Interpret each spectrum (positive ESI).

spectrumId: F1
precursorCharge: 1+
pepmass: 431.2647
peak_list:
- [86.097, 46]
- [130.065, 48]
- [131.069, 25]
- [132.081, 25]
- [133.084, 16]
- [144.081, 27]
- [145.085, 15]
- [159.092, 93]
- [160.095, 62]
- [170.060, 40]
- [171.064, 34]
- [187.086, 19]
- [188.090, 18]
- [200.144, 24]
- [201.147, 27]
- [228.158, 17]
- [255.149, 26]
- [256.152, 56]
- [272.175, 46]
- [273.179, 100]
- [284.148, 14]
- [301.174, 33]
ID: Ion formula C23H35N4O4+; adduct and structure open. A better scan would help confirm this. RT 8.6 min.
Peak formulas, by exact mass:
284.148 C12H20N4O4+•
272.175 C16H22N3O+
256.152 C11H20N4O3+•
255.149 C16H19N2O+
200.144 C14H18N+
187.086 C11H11N2O+
171.064 C6H9N3O3+•
170.060 C11H8NO+
159.092 C10H11N2+
145.085 C7H13O3+
144.081 C10H10N+
132.081 C9H10N+
130.065 C9H8N+
86.097 C5H12N+

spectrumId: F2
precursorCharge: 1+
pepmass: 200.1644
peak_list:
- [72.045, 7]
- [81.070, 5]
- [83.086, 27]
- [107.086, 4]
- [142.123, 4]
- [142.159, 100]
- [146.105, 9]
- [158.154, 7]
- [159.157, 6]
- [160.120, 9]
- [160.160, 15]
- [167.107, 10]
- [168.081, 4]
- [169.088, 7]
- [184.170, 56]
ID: Ion C11H22NO2+, likely [M+H]+ of C11H21NO2; structure open. RT 9.2 min.
Peak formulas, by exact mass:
158.154 C9H20NO+ (loss of C2H2O)
142.159 C9H20N+ (loss of C2H2O2)
142.123 C8H16NO+ (loss of C3H6O)
107.086 C8H11+ (loss of C3H11NO2)
83.086 C6H11+
81.070 C6H9+
72.045 C3H6NO+

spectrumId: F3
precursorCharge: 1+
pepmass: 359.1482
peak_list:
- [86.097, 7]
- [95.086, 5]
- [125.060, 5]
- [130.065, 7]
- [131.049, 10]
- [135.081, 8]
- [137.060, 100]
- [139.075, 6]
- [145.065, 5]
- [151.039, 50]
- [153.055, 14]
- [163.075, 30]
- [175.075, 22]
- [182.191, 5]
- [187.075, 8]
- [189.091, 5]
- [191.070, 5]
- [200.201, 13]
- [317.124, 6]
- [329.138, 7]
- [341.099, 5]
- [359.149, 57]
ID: Likely pinoresinol, COc1cc(C2OCC3C(c4ccc(O)c(OC)c4)OCC23)ccc1O or a close isomer (C20H22O6, [M+H]+). RT 8.8 min.
Peak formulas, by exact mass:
359.149 C20H23O6+ precursor
329.138 C19H21O5+ (loss of CH2O)
191.070 C11H11O3+
189.091 C12H13O2+
187.075 C12H11O2+
175.075 C11H11O2+
163.075 C10H11O2+
153.055 C8H9O3+
151.039 C8H7O3+
145.065 C10H9O+
139.075 C8H11O2+
137.060 C8H9O2+
135.081 C9H11O+
131.049 C9H7O+
125.060 C7H9O2+
95.086 C7H11+
Structure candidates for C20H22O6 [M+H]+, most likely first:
0.46 pinoresinol, COc1cc(C2OCC3C(c4ccc(O)c(OC)c4)OCC23)ccc1O
0.15 COc1ccc(C2OCC3C(c4ccc(OC)c(O)c4)OCC23)cc1O
0.05 COc1cc(O)cc(C2OCC3C(c4ccc(O)c(OC)c4)OCC23)c1
0.04 COc1ccc(CC2COC(c3ccc(O)c(OC)c3)C23CO3)cc1O
0.30 not listed

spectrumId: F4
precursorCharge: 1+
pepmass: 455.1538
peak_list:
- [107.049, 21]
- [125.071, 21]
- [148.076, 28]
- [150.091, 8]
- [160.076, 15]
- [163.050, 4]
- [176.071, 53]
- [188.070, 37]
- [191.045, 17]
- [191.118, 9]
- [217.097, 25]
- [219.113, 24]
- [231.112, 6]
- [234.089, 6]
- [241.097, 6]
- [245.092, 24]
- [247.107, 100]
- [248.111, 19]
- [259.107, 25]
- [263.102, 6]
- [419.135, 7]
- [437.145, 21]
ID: Likely 3,4-Dihydroxyphenyl-thaxtomin A, CN1C(=O)C(O)(Cc2ccc(O)c(O)c2)N(C)C(=O)C1Cc1c[nH]c2cccc([N+](=O)[O-])c12 or a close isomer (C22H22N4O7, [M+H]+). Likely class: Carboxylic acids and derivatives. RT 9.0 min.
Peak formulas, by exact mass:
437.145 C22H21N4O6+ (loss of H2O)
419.135 C22H19N4O5+ (loss of 2 H2O)
263.102 C13H15N2O4+
259.107 C14H15N2O3+
247.107 C13H15N2O3+
245.092 C13H13N2O3+
241.097 C14H13N2O2+
231.112 C13H15N2O2+
219.113 C12H15N2O2+
217.097 C12H13N2O2+
191.118 C11H15N2O+
191.045 C9H7N2O3+
188.070 C11H10NO2+
176.071 C10H10NO2+
163.050 C8H7N2O2+
160.076 C10H10NO+
150.091 C9H12NO+
148.076 C9H10NO+
125.071 C6H9N2O+
107.049 C7H7O+

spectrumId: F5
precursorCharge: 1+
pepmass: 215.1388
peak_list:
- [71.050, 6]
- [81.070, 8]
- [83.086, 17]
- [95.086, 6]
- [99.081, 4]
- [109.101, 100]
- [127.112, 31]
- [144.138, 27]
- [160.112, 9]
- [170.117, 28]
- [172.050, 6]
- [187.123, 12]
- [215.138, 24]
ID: Ion C10H19N2O3+, likely [M+H]+ of C10H18N2O3; structure open. RT 8.8 min.
Peak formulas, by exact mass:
215.138 C10H19N2O3+ precursor
170.117 C9H16NO2+ (loss of CH3NO)
144.138 C8H18NO+ (loss of C2HNO2)
127.112 C8H15O+ (loss of C2H4N2O2)
109.101 C8H13+
99.081 C6H11O+
95.086 C7H11+
83.086 C6H11+
81.070 C6H9+
71.050 C4H7O+

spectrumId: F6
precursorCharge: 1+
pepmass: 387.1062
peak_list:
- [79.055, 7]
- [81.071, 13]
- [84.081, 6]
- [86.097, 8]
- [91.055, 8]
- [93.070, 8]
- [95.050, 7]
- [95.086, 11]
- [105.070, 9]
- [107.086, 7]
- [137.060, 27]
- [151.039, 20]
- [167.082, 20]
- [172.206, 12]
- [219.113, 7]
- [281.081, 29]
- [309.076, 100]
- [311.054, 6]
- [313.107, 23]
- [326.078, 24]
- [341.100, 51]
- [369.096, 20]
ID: Ion C20H19O8+, likely [M+H]+ of C20H18O8; structure open. A better scan would help confirm this. RT 9.2 min.
Peak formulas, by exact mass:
326.078 C18H14O6+•
313.107 C18H17O5+ (loss of C2H2O3)
309.076 C18H13O5+ (loss of C2H6O3)
281.081 C17H13O4+
151.039 C8H7O3+
137.060 C8H9O2+
107.086 C8H11+
105.070 C8H9+
95.086 C7H11+
95.050 C6H7O+
93.070 C7H9+
91.055 C7H7+
81.071 C6H9+
79.055 C6H7+

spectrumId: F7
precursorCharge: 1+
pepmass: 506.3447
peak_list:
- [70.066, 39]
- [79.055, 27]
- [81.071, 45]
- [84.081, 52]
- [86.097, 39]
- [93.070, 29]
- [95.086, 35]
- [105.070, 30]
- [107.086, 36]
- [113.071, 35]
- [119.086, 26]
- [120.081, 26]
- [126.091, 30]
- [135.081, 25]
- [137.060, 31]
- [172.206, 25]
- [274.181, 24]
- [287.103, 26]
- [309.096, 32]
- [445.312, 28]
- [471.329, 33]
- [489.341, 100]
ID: By mass alone: 172.206 C11H26N+, 135.081 C9H11O+, 126.091 C7H12NO+, 120.081 C8H10N+, 119.086 C9H11+, 113.071 C5H9N2O+, 107.086 C8H11+, 105.070 C8H9+, 95.086 C7H11+, 93.070 C7H9+, 86.097 C5H12N+, 84.081 C5H10N+. Often a marker: 120.081 (phenylalanine immonium), 86.097 (leucine or isoleucine immonium), 84.081 (lysine or pipecolate immonium); isomers are possible. No formula scored well. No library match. RT 9.2 min.

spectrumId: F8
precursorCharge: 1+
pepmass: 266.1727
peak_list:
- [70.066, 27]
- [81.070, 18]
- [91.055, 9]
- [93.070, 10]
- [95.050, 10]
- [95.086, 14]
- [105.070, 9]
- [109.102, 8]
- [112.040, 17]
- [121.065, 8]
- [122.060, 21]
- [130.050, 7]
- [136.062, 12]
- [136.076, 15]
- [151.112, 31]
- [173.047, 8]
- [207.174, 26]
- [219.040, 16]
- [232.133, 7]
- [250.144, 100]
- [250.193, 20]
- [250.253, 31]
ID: Tentative composition C13H25NNaO3+. Another ion of the same compound would help confirm this. RT 8.7 min.

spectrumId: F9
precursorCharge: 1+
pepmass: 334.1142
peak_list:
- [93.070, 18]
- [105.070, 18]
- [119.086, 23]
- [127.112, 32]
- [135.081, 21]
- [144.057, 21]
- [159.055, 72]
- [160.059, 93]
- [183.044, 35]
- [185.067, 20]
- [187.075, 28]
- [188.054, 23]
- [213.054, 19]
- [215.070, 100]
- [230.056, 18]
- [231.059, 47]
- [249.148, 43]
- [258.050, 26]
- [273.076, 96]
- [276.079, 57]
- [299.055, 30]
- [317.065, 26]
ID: By mass alone: 159.055 C9H7N2O+, 127.112 C8H15O+, 119.086 C9H11+, 105.070 C8H9+, 93.070 C7H9+. Tentative formulas, best first: C14H16N5O5+ (67% of fragment height). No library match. RT 8.9 min.

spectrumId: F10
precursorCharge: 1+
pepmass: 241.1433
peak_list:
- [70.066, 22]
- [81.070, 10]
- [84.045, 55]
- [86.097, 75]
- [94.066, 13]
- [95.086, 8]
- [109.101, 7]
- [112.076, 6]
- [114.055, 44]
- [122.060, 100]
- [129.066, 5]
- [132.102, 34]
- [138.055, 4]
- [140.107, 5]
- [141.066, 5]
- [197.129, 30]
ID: By mass alone: 132.102 C6H14NO2+, 109.101 C8H13+, 95.086 C7H11+, 94.066 C6H8N+, 86.097 C5H12N+, 81.070 C6H9+. Often a marker: 86.097 (leucine or isoleucine immonium); isomers are possible. No formula scored well. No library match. RT 8.6 min.

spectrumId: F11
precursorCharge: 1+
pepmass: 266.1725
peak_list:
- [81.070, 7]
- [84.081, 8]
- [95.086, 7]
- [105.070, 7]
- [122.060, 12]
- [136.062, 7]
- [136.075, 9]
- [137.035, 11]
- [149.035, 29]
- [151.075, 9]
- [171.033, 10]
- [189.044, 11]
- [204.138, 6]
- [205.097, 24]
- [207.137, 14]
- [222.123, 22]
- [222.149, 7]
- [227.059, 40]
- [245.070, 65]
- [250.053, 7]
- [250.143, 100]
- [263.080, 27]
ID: By mass alone: 136.062 C5H6N5+, 95.086 C7H11+, 84.081 C5H10N+, 81.070 C6H9+. No formula scored well. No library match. RT 9.1 min.

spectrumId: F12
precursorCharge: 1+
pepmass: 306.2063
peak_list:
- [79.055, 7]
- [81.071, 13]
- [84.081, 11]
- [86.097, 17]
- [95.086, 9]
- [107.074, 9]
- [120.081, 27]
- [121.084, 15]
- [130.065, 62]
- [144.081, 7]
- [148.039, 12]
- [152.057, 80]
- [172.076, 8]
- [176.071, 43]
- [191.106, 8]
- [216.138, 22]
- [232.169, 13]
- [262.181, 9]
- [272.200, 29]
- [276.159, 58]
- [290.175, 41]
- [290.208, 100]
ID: Ion C18H28NO3+, likely [M+H]+ of C18H27NO3; structure open. RT 8.6 min.
Peak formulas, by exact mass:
290.175 C17H24NO3+ (loss of CH4)
276.159 C16H22NO3+ (loss of C2H6)
262.181 C16H24NO2+ (loss of C2H4O)
232.169 C15H22NO+ (loss of C3H6O2)
216.138 C14H18NO+ (loss of C4H10O2)
191.106 C12H15O2+
176.071 C10H10NO2+
148.039 C8H6NO2+
144.081 C10H10N+
130.065 C9H8N+
120.081 C8H10N+
95.086 C7H11+
86.097 C5H12N+
84.081 C5H10N+
81.071 C6H9+
79.055 C6H7+
Structure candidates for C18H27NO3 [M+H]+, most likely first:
0.16 CCCCCC(O)C=CCNC(Cc1ccccc1)C(=O)O
0.06 Phe-C9:0, CCCCCCCCC(=O)NC(Cc1ccccc1)C(=O)O
0.03 4-(undecanoylamino)benzoic acid, CCCCCCCCCCC(=O)Nc1ccc(C(=O)O)cc1
0.75 not listed

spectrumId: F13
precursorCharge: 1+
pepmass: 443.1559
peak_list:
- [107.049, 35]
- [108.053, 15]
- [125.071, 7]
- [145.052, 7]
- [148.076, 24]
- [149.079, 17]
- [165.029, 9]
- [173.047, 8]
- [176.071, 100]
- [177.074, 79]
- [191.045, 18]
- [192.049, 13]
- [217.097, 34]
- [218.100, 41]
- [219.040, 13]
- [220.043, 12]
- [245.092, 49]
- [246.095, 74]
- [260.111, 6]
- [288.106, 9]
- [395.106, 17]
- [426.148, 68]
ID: Tentative composition C21H23N4O7+. Another ion of the same compound would help confirm this. RT 9.2 min.
Peak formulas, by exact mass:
246.095 C8H14N4O5+•
245.092 C13H13N2O3+
220.043 C5H8N4O6+•
219.040 C10H7N2O4+
217.097 C12H13N2O2+
191.045 C9H7N2O3+
176.071 C10H10NO2+
165.029 C7H5N2O3+
148.076 C9H10NO+
125.071 C6H9N2O+
107.049 C7H7O+

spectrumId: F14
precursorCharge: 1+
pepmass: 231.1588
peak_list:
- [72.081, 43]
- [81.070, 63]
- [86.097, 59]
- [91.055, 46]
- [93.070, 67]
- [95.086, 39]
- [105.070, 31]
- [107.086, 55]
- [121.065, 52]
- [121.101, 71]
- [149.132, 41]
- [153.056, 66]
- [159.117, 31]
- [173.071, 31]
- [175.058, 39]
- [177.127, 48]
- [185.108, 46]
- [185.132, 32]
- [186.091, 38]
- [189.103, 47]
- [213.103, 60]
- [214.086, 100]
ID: Neutral losses: 3 H2O to 177.127. By mass alone: 95.086 C7H11+, 86.097 C5H12N+, 81.070 C6H9+. Often a marker: 86.097 (leucine or isoleucine immonium); isomers are possible. No formula scored well. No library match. RT 8.8 min.

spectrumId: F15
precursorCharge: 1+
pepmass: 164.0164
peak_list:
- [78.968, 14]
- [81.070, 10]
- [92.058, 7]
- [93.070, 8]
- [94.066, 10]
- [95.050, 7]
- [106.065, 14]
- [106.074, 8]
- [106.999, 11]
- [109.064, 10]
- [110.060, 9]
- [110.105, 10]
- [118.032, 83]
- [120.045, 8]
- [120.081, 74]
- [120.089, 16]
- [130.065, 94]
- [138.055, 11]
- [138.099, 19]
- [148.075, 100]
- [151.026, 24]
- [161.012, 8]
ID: No formula scored well. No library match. RT 8.7 min.

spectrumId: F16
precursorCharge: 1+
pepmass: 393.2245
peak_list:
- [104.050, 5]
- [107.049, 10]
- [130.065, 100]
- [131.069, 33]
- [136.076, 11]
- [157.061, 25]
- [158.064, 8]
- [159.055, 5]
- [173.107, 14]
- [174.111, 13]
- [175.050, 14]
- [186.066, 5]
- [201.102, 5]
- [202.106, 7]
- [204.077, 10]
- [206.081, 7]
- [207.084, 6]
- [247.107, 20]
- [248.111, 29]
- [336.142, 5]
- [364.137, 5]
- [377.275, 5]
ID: Ion formula C20H34NaO6+; adduct and structure open. Another ion of the same compound would help confirm this. Some main peaks are unassigned, so the spectrum may be mixed. RT 9.2 min.

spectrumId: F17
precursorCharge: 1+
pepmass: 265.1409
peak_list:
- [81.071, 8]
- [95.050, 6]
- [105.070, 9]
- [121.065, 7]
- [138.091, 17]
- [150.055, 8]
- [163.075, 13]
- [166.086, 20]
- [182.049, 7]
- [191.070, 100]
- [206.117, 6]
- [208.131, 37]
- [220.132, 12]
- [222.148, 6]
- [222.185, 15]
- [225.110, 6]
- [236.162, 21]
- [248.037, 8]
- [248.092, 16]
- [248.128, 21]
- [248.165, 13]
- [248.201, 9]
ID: By mass alone: 95.050 C6H7O+. No formula scored well. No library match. RT 9.0 min.

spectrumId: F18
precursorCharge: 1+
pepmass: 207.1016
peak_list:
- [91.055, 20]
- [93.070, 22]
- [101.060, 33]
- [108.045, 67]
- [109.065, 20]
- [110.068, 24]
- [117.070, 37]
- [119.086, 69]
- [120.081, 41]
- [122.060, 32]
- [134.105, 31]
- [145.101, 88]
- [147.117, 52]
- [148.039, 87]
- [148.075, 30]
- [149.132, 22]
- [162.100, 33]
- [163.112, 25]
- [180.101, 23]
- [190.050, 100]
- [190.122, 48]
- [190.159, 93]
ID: Neutral losses: CO2 to 163.112. By mass alone: 163.112 C11H15O+, 148.039 C8H6NO2+, 147.117 C11H15+, 145.101 C11H13+, 119.086 C9H11+, 117.070 C9H9+, 109.065 C7H9O+, 101.060 C5H9O2+, 93.070 C7H9+, 91.055 C7H7+. Often a marker: 91.055 (benzyl or tropylium); isomers are possible. No formula scored well. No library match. RT 8.6 min.

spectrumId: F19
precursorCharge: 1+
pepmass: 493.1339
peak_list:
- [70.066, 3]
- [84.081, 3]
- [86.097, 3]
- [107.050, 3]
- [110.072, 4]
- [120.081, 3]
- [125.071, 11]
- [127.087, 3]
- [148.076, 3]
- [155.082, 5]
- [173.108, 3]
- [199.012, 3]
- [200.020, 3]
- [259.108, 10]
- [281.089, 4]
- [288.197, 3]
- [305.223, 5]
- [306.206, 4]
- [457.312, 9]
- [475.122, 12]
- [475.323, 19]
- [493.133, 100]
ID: Tentative composition C22H22N4NaO8+. Another ion of the same compound would help confirm this. RT 9.0 min.
Peak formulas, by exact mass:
493.133 C22H22N4NaO8+ precursor
475.122 C22H20N4NaO7+ (loss of H2O)
281.089 C11H13N4O5+
259.108 C14H15N2O3+
200.020 C7H6NO6+
173.108 C11H13N2+
155.082 C7H11N2O2+
148.076 C9H10NO+
127.087 C6H11N2O+
125.071 C6H9N2O+
120.081 C8H10N+
110.072 C5H8N3+
107.050 C7H7O+
86.097 C5H12N+
84.081 C5H10N+
70.066 C4H8N+

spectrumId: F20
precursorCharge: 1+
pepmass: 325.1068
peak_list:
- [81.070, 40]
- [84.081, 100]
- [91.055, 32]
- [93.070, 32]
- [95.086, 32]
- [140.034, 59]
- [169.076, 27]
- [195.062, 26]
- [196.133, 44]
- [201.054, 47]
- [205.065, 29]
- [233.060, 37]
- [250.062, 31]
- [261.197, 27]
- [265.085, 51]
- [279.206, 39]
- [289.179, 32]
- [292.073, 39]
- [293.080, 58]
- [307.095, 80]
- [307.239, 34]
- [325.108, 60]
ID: Neutral losses: CH4O to 293.080, C2H4O2 to 265.085. By mass alone: 140.034 C6H6NO3+, 95.086 C7H11+, 93.070 C7H9+, 91.055 C7H7+, 84.081 C5H10N+, 81.070 C6H9+. Often a marker: 91.055 (benzyl or tropylium), 84.081 (lysine or pipecolate immonium); isomers are possible. No formula scored well. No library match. RT 8.9 min.

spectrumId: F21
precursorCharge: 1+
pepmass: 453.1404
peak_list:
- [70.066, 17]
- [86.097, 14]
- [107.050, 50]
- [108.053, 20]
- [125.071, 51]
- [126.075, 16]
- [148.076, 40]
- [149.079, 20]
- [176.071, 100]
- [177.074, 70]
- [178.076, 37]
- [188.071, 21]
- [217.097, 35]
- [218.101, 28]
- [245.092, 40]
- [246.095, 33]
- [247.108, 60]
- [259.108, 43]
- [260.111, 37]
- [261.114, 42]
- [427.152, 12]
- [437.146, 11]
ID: Ion C22H21N4O7+, likely [M+H]+ of C22H20N4O7; structure open. RT 8.7 min.
Peak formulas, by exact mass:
261.114 C16H13N4+
259.108 C14H15N2O3+
247.108 C13H15N2O3+
246.095 C8H14N4O5+•
245.092 C13H13N2O3+
217.097 C12H13N2O2+
188.071 C11H10NO2+
176.071 C10H10NO2+
148.076 C9H10NO+
125.071 C6H9N2O+
107.050 C7H7O+
86.097 C5H12N+
70.066 C4H8N+

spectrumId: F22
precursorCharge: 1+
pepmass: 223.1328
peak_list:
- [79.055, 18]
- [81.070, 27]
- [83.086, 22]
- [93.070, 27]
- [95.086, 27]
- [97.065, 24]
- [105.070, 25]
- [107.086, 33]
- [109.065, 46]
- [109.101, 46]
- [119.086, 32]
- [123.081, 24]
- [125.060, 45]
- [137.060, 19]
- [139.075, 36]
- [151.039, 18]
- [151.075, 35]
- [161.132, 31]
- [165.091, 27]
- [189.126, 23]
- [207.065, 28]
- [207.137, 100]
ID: Ion C13H19O3+, likely [M+H]+ of C13H18O3; structure open. RT 8.8 min.
Peak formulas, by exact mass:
165.091 C10H13O2+ (loss of C3H6O)
161.132 C12H17+ (loss of CH2O3)
151.075 C9H11O2+ (loss of C4H8O)
151.039 C8H7O3+ (loss of C5H12)
139.075 C8H11O2+ (loss of C5H8O)
137.060 C8H9O2+ (loss of C5H10O)
125.060 C7H9O2+ (loss of C6H10O)
123.081 C8H11O+
119.086 C9H11+
109.101 C8H13+
109.065 C7H9O+
107.086 C8H11+
105.070 C8H9+
97.065 C6H9O+
95.086 C7H11+
93.070 C7H9+
83.086 C6H11+
81.070 C6H9+
79.055 C6H7+

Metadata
Organism: Streptomyces scabies
Acquired on: Q Exactive
Study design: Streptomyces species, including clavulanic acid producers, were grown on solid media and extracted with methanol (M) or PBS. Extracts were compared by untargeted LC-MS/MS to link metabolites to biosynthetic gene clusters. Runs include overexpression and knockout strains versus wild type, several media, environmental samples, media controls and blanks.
Extract: methanol
Medium: OBA
Genotype: knockout
Project: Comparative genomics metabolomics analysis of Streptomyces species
